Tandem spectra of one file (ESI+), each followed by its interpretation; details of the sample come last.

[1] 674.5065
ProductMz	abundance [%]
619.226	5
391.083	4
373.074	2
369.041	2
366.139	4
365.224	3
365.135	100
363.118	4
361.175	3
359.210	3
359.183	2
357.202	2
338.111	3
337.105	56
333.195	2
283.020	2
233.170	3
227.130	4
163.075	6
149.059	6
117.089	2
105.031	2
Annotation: Tentative composition C33H72NO12+. Retention time: 6.0 min.

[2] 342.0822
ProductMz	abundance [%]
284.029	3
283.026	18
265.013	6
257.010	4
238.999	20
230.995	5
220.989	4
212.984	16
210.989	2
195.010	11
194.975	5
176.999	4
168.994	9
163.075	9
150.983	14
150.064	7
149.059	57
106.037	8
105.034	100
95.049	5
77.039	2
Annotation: Likely calcium adduct ion: CaC17H19N2OCl+. Confidence 0.55. Retention time: 6.0 min.

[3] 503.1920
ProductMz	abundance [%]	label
501.336	3
493.114	2
373.227	3
361.273	2
337.126	2
282.083	8
193.083	3
150.063	13
149.059	100	C9H9O2+
105.033	14	C7H5O+
99.045	3
Annotation: Likely formula C26H30O10 ([M+H]+, ion C26H31O10+). A better scan would help confirm this. Confidence 0.73. Retention time: 6.2 min.
Candidates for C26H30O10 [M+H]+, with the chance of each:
  O=C(CCC(=O)OCCOCCOC(=O)c1ccccc1)OCCOCCOC(=O)c1ccccc1 (in silico): 0.11
  other: 0.89

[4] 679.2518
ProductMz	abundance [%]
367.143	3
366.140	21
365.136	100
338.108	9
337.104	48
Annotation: Likely formula C19H20O5 ([2M+Na]+, ion C38H40NaO10+). This ion alone may not settle the call. Confidence 0.83. Retention time: 6.2 min.

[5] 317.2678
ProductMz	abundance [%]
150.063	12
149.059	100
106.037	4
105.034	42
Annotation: Likely formula C18H36O4 ([M+H]+, ion C18H37O4+). Retention time: 6.2 min.

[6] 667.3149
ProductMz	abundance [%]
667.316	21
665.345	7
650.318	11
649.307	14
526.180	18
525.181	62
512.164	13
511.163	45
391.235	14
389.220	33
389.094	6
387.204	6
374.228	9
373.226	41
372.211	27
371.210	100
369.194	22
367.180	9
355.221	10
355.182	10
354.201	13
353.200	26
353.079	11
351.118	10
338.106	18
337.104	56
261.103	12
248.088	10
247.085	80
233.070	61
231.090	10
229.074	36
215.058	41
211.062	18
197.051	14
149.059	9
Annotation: Precursor loses H2O to 649.307. Ranked ion formulas (unconfirmed): C38H43N4O7+ 0.12. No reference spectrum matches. Retention time: 6.3 min.

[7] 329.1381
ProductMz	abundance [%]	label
164.077	5
163.075	35	C10H11O2+ (C9H10O3 lost)
150.062	4
149.060	100	C9H9O2+ (C10H12O3 lost)
119.049	23	C8H7O+
105.034	30	C7H5O+
91.055	2
Annotation: [M+H]+ of C19H20O5; best candidate, uncertain: 2-(2-benzoyloxyethoxy)ethyl 4-methylbenzoate, Cc1ccc(C(=O)OCCOCCOC(=O)c2ccccc2)cc1. Class: Benzene and substituted derivatives. Confidence 0.61. Retention time: 6.4 min.
Candidates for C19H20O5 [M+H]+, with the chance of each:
  2-(2-benzoyloxyethoxy)ethyl 4-methylbenzoate, Cc1ccc(C(=O)OCCOCCOC(=O)c2ccccc2)cc1: 0.61
  other: 0.39

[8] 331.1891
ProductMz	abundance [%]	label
331.190	2	C18H28NaO4+ (precursor)
215.022	5
197.012	3
163.076	3
150.063	10
149.060	100	C9H9O2+ (C9H19NaO2 lost)
106.036	2
105.034	29	C7H5O+
Annotation: [M+Na]+ of C18H28O4; best candidate, uncertain: 2-(2-heptoxyethoxy)ethyl benzoate, CCCCCCCOCCOCCOC(=O)c1ccccc1. Confidence 0.58. Retention time: 6.4 min.
Candidates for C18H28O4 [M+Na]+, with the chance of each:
  2-(2-heptoxyethoxy)ethyl benzoate, CCCCCCCOCCOCCOC(=O)c1ccccc1: 0.58
  other: 0.42

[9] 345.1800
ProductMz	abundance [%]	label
345.178	81	C15H31NaO5P+ (precursor)
290.121	6
289.116	32	C11H23NaO5P+ (C4H8 lost)
233.053	19	C7H15NaO5P+ (C8H16 lost)
215.025	8
197.012	10
164.079	9
163.075	100	C10H11O2+ (C5H20NaO3P lost)
158.983	7
149.056	5
106.037	8
105.034	82	C7H5O+
Annotation: Likely formula C15H31O5P ([M+Na]+, ion C15H31NaO5P+). Class: Organic phosphonic acids and derivatives. A better scan would help confirm this. Confidence 0.72. Retention time: 6.5 min.
Candidates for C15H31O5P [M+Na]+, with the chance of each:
  butyl 3-dibutoxyphosphorylpropanoate, CCCCOC(=O)CCP(=O)(OCCCC)OCCCC: 0.33
  butyl 2-dibutoxyphosphorylpropanoate, CCCCOC(=O)C(C)P(=O)(OCCCC)OCCCC: 0.05
  other: 0.62

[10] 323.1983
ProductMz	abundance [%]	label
215.025	2
211.073	5	C7H16O5P+ (C8H16 lost)
155.011	11
138.002	4
137.000	100	C3H6O4P+ (C12H26O lost)
109.005	14	C2H6O3P+
Annotation: [M+H]+ of C15H31O5P, probably butyl 3-dibutoxyphosphorylpropanoate, CCCCOC(=O)CCP(=O)(OCCCC)OCCCC. Class: Organic phosphonic acids and derivatives. Confidence 0.72. Retention time: 6.5 min.
Candidates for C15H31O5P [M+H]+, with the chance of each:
  butyl 3-dibutoxyphosphorylpropanoate, CCCCOC(=O)CCP(=O)(OCCCC)OCCCC: 0.72
  other: 0.28

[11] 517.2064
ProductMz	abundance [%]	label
193.085	6	C11H13O3+
150.063	13
149.060	100	C9H9O2+
113.059	4
105.033	12	C7H5O+
Annotation: Tentative composition C27H33O10+. This ion alone may not settle the call. Confidence 0.81. Retention time: 6.5 min.

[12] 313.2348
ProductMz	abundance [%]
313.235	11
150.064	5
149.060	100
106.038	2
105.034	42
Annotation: Ranked ion formulas (unconfirmed): C18H33O4+ 0.15. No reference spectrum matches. Retention time: 6.6 min.

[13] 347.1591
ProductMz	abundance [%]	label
313.101	5
233.032	6
216.027	7
215.023	37
197.012	28
179.001	18
165.081	21
164.079	15
163.076	48	C10H11O2+ (C4H18NaO4P lost)
160.993	7
149.058	23
107.040	11
106.036	27
105.034	100	C7H5O+
95.048	5
Annotation: Tentative composition C14H29NaO6P+. A better scan would help confirm this. Confidence 0.72. Retention time: 6.6 min.

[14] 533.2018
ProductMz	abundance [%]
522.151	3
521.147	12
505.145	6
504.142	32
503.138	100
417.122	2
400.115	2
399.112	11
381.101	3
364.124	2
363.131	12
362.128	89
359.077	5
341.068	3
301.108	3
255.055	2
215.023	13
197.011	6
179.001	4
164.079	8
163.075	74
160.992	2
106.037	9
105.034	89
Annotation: Tentative composition C26H26FN8O4+. The call may need more than this one scan. Confidence 0.52. Retention time: 6.6 min.
Candidates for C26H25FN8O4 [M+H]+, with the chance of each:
  C#CCN(Cc1cc2c(=O)[nH]c(C)nc2cc1C)c1ccc(C(=O)NC(CCc2nn[nH]n2)C(=O)O)c(F)c1: 0.36
  other: 0.64

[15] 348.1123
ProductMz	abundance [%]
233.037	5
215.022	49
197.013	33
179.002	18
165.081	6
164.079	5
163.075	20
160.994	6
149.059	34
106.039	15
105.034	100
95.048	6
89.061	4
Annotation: No formula scored well. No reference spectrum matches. Retention time: 6.6 min.

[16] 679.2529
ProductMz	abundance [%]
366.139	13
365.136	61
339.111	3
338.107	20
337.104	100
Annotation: Ranked ion formulas (unconfirmed): C40H39O10+ 0.17. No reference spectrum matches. Retention time: 6.6 min.

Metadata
Organism or sample type: Homo sapiens
MS platform: maXis
Preparation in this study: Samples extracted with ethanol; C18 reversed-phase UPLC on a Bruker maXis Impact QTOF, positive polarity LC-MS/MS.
Clinical group: healthy late preterm infant
Material: oral cavity swab
Method: C18 RP-UPLC maXis Impact positive mode
